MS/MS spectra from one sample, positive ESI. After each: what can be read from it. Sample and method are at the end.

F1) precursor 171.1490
strong (>30%): 57.0342 [C3H5O+] 72.0450 [C3H6NO+] 89.0714 [C3H9N2O+] 146.0811 148.9771 149.9404 171.1491 [C9H19N2O+ precursor]
medium (5-30%): 55.0549 [C4H7+] 56.0502 [C3H6N+] 57.0705 [C4H9+] 72.0812 [C4H10N+] 83.0494 [C5H7O+] 83.0860 [C6H11+] 86.0603 [C4H8NO+] 87.0443 89.9400 90.9036 105.0546 107.9506 109.1015 [C8H13+] 111.0441 118.0653 122.0195 125.9612 130.9665 131.0853 131.9298 132.0653 132.0805 143.0858 145.1011 150.0145 159.1029
weak (<5%): 70.0660 [C4H8N+] 81.0702 [C6H9+] 90.0742
Interpretation: C9H19N2O+; most likely C9H18N2O as [M+H]+. No structure assigned. Elutes at 167 s.

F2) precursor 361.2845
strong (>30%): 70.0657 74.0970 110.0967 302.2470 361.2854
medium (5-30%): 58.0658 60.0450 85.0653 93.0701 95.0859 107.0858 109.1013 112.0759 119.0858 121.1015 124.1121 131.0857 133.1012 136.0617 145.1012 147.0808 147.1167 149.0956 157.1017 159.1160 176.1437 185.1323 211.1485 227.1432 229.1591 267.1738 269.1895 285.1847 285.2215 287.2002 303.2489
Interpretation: Fragments with one fitting formula: 124.1121 C8H14N+, 119.0858 C9H11+, 112.0759 C6H10NO+, 110.0967 C7H12N+, 109.1013 C8H13+, 107.0858 C8H11+, 95.0859 C7H11+, 93.0701 C7H9+, 85.0653 C5H9O+. No formula scored well. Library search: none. Elutes at 168 s.

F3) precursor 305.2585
strong (>30%): 305.2585 [C19H33N2O+ precursor]
medium (5-30%): 70.0658 [C4H8N+] 93.0700 [C7H9+] 107.0855 [C8H11+] 119.0855 [C9H11+] 121.1014 133.1010 136.0619 162.1273 [C11H16N+] 189.1637 [C14H21+] 246.2214 [C17H28N+] 247.2241
weak (<5%): 60.0449 [C2H6NO+] 69.0702 [C5H9+] 74.0968 [C4H12N+] 79.0546 [C6H7+] 81.0702 [C6H9+] 95.0856 [C7H11+] 105.0698 [C8H9+] 109.0647 [C7H9O+] 109.1016 [C8H13+] 110.1045 112.0760 [C6H10NO+] 123.0804 [C8H11O+] 131.0854 145.1011 147.0807 [C10H11O+] 147.1167 149.0959 [C10H13O+] 149.1321 [C11H17+] 157.1012 159.1163 173.1320 187.1486 [C14H19+] 206.1903 [C14H24N+] 229.1952 [C17H25+]
Interpretation: Best ion formula, uncertain: C19H33N2O+. Elutes at 167 s.

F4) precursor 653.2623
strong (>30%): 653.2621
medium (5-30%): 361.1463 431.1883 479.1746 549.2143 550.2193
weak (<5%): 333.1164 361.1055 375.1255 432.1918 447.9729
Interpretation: C26H46NaO17+; most likely C26H46O17 as [M+Na]+. No structure assigned. Elutes at 169 s.

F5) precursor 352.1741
strong (>30%): 74.0970 [C4H12N+] 217.1196 [C12H18NaO2+]
medium (5-30%): 57.0704 [C4H9+] 60.0450 [C2H6NO+] 71.0496 [C4H7O+] 73.0474 81.0702 [C6H9+] 83.0493 [C5H7O+] 85.0651 [C5H9O+] 93.0701 [C7H9+] 95.0857 [C7H11+] 97.0654 [C6H9O+] 99.0442 [C5H7O2+] 105.0698 [C8H9+] 107.0856 [C8H11+] 108.0807 [C7H10N+] 109.0649 [C7H9O+] 119.0855 [C9H11+] 121.1011 123.0802 [C8H11O+] 127.0752 [C7H11O2+] 131.0856 133.1008 136.0623 137.0956 [C9H13O+] 145.1006 147.1168 149.0961 [C10H13O+] 159.1168 216.8488 216.8751 218.1235 285.0086 352.1745 [C16H27NNaO6+ precursor]
weak (<5%): 109.1012 [C8H13+] 171.1168
Interpretation: Best ion formula, uncertain: C16H27NNaO6+. This ion alone may not settle the call. Elutes at 166 s.

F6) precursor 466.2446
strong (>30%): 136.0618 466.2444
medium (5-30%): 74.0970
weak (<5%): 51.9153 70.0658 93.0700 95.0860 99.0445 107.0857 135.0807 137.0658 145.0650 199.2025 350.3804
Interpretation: Fragments with one fitting formula: 107.0857 C8H11+, 99.0445 C5H7O2+. No formula scored well. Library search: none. Elutes at 168 s.

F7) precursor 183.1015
strong (>30%): 72.9378 99.0444 [C5H7O2+] 101.0601 [C5H9O2+] 113.9639 125.0962 [C8H13O+] 131.9743 137.0963 [C9H13O+] 139.1119 [C9H15O+] 165.0909 [C10H13O2+]
medium (5-30%): 55.0550 [C4H7+] 56.9429 69.0340 [C4H5O+] 69.0705 [C5H9+] 71.0497 [C4H7O+] 74.0970 79.0547 [C6H7+] 81.0706 [C6H9+] 83.0496 [C5H7O+] 90.9483 93.0702 [C7H9+] 95.0859 [C7H11+] 97.0652 [C6H9O+] 97.9691 105.0701 [C8H9+] 107.0861 [C8H11+] 109.0649 [C7H9O+] 109.1014 [C8H13+] 119.0856 [C9H11+] 121.1015 123.0807 [C8H11O+] 125.0601 [C7H9O2+] 129.0548 [C6H9O3+] 141.9584 159.9690 167.1067 183.1007 [C10H15O3+ precursor]
Interpretation: Composition C10H15O3+; not identified further. Elutes at 170 s.

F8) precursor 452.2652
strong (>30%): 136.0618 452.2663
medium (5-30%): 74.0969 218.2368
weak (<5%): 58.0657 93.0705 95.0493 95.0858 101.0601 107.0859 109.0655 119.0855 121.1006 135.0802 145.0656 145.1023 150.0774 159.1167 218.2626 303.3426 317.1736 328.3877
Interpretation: Fragments with one fitting formula: 135.0802 C9H11O+, 107.0859 C8H11+, 74.0969 C4H12N+, 58.0657 C3H8N+. No formula scored well. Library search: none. Elutes at 170 s.

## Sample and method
Source given for the study: environmental samples
MS platform: Q Exactive HF
Preparation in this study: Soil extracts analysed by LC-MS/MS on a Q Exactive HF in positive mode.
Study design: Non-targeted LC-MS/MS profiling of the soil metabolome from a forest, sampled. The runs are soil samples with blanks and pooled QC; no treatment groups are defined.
Material: forest soil
Setting: forest
Method: positive mode LC-MS/MS, Q Exactive HF
Study: Tuebingen Forest Soil Meta-Metabolome
